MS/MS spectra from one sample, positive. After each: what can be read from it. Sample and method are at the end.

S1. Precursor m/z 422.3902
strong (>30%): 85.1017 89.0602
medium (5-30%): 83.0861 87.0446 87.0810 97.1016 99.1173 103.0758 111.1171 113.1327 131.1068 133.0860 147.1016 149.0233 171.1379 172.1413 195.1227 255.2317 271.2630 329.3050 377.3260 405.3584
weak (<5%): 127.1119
Small ions: 111.1171 C8H15+, 97.1016 C7H13+, 89.0602 C4H9O2+, 87.0446 C4H7O2+, 85.1017 C6H13+. Commonly read as 89.0602 (polyethylene glycol unit), though other structures fit. Observed at 383 s.

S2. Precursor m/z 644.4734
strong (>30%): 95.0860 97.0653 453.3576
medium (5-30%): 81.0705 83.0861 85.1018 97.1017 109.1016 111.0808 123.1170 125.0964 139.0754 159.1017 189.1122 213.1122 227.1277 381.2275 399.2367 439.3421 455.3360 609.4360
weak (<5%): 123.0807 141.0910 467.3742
Neutral losses: H2O + NH3 to 609.4360. Tentative composition C35H66NO9+. Observed at 381 s.

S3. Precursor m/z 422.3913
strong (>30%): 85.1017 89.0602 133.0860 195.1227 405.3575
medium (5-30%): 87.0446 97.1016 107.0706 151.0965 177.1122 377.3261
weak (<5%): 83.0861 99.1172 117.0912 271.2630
Small ions: 107.0706 C4H11O3+, 97.1016 C7H13+, 89.0602 C4H9O2+, 87.0446 C4H7O2+, 85.1017 C6H13+. Commonly read as 89.0602 (polyethylene glycol unit), though other structures fit. Observed at 386 s.

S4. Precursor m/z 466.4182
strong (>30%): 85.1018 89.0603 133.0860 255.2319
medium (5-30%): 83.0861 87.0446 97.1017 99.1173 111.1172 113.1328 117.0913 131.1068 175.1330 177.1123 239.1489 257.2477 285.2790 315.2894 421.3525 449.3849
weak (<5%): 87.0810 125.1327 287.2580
Small ions: 99.1173 C7H15+, 97.1017 C7H13+, 89.0603 C4H9O2+, 87.0446 C4H7O2+, 85.1018 C6H13+. Commonly read as 89.0603 (polyethylene glycol unit), though other structures fit. Observed at 382 s.

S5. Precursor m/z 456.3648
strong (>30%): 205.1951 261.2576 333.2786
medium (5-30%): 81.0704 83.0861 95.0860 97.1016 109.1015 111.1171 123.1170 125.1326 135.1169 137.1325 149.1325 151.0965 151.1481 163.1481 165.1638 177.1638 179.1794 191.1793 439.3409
Small ions: 165.1638 C12H21+, 151.1481 C11H19+, 123.1170 C9H15+, 109.1015 C8H13+, 95.0860 C7H11+. Observed at 387 s.

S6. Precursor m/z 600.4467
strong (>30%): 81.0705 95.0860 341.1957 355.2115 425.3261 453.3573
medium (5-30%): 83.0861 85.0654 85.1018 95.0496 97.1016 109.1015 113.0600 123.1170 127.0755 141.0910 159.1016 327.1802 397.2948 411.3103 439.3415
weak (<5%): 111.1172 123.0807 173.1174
Tentative composition C33H62NO8+. Observed at 389 s.

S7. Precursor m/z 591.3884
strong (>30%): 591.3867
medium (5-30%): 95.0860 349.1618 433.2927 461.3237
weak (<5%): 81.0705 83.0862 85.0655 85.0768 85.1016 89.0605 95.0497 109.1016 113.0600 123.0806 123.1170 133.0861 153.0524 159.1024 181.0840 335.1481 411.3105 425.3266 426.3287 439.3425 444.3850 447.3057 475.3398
Tentative composition C32H56NaO8+. Observed at 385 s.

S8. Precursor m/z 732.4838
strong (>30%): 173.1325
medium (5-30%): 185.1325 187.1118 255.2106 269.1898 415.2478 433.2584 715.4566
Small ions: 173.1325 C13H17+. Candidate ion formulas, none certain: C45H66NO7+ (score 0.62, explains 100%); C37H70N3O9S+ (score 0.09, explains 100%). Observed at 386 s.

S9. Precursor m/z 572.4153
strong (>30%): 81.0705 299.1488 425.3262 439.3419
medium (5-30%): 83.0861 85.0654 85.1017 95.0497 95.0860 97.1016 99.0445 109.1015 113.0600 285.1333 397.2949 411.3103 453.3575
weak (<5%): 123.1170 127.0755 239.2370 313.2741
Tentative composition C31H58NO8+. Observed at 387 s.

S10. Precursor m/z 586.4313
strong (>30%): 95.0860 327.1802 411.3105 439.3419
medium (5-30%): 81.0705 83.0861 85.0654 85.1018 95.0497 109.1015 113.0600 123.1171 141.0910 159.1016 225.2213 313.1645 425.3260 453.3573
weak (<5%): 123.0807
Tentative composition C32H60NO8+. Observed at 384 s.

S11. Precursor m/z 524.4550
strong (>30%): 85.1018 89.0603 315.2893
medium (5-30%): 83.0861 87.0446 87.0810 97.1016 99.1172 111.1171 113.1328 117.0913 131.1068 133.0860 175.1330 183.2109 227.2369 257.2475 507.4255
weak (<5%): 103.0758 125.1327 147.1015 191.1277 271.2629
Ion C28H62NO7+, likely [M+NH4]+ of C28H58O7; structure open. Class: Organooxygen compounds. Estimated probability 0.94. Observed at 390 s.
Structure candidates for C28H58O7 [M+NH4]+, most likely first: CCCCCCCCCCCCCOCC(C)OCC(C)OCC(C)OCCOCCOCCO, p=0.30; not listed, p=0.70

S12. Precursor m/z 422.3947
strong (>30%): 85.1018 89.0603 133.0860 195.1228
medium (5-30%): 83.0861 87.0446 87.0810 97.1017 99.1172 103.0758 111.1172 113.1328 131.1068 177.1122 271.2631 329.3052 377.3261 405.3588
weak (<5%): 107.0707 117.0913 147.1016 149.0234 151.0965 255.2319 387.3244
Small ions: 103.0758 C5H11O2+, 97.1017 C7H13+, 89.0603 C4H9O2+, 87.0446 C4H7O2+, 85.1018 C6H13+. Commonly read as 89.0603 (polyethylene glycol unit), though other structures fit. Observed at 384 s.

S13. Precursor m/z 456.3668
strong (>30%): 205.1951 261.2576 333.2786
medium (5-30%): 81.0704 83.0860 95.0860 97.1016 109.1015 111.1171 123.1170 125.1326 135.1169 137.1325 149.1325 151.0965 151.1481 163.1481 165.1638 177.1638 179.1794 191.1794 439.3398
Small ions: 165.1638 C12H21+, 151.1481 C11H19+, 137.1325 C10H17+, 109.1015 C8H13+, 95.0860 C7H11+. Candidate ion formulas, none certain: C26H50NO5+ (score 0.73, explains 92%). Observed at 388 s.

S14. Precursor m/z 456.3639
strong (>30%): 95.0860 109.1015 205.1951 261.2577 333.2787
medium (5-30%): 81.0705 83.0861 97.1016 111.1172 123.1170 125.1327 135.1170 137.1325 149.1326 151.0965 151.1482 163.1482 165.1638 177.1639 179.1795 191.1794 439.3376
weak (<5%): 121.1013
Small ions: 165.1638 C12H21+, 151.1482 C11H19+, 123.1170 C9H15+, 109.1015 C8H13+, 95.0860 C7H11+. Observed at 390 s.

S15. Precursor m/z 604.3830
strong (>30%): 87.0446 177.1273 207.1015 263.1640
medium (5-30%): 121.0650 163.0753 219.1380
[M+NH4]+ of C34H50O8, probably Cc1cc(CCC(=O)OCCOCCOCCOC(=O)CCc2cc(C)c(O)c(C(C)(C)C)c2)cc(C(C)(C)C)c1O. Class: Benzene and substituted derivatives. Estimated probability 0.85. Observed at 387 s.
Structure candidates for C34H50O8 [M+NH4]+, most likely first: Cc1cc(CCC(=O)OCCOCCOCCOC(=O)CCc2cc(C)c(O)c(C(C)(C)C)c2)cc(C(C)(C)C)c1O, p=0.85; not listed, p=0.15

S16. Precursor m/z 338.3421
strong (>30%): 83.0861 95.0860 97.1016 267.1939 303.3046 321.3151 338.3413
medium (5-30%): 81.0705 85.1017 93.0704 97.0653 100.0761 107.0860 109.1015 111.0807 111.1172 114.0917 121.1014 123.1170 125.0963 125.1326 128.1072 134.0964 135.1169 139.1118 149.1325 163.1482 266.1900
Ion C22H44NO+, likely [M+H]+ of C22H43NO; structure open. Class: Fatty Acyls. Estimated probability 0.96. Observed at 390 s.

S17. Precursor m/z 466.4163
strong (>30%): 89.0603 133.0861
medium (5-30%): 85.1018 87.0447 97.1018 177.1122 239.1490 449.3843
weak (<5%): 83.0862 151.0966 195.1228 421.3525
Small ions: 97.1018 C7H13+, 89.0603 C4H9O2+, 87.0447 C4H7O2+, 85.1018 C6H13+. Commonly read as 89.0603 (polyethylene glycol unit), though other structures fit. Observed at 387 s.

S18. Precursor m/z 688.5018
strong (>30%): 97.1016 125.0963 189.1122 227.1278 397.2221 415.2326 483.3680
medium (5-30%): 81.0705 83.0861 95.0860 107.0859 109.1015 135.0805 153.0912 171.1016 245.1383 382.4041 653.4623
Tentative composition C37H70NO10+. Observed at 390 s.

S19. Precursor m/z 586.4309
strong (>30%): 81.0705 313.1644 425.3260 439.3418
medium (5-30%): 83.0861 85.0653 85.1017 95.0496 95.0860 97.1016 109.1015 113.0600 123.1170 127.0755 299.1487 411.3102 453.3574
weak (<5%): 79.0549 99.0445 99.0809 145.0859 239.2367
Tentative composition C32H60NO8+. Estimated probability 0.68. Observed at 390 s.

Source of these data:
Acquired on: Q Exactive
Study design: The design appears to include several culture groups (coded 1, 2 and C) with blanks and a pooled QC.
Sample metadata: run type: blank
Dataset: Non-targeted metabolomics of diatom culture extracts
Tags: Diatom, Exometabolome, Environmental Metabolomics
